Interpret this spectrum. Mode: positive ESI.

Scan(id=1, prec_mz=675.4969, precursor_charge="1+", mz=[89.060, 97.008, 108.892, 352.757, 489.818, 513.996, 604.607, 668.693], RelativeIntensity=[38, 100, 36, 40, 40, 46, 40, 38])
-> Ion formula C39H72KO6+; adduct and structure open. Another ion of the same compound would help confirm this. Much of the strong signal is not assigned to this ion. RT 14.3 min. Energy setting: 27.5.

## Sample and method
Organism: Homo sapiens
Acquired on: Thermo Q Exactive Orbitrap
Strain: TERT-hWA
Material: Adipocyte spheroids
Time: day 12
Method: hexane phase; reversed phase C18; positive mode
Treatment: adipogenic differentiation cocktail
Extract: hexane phase
Data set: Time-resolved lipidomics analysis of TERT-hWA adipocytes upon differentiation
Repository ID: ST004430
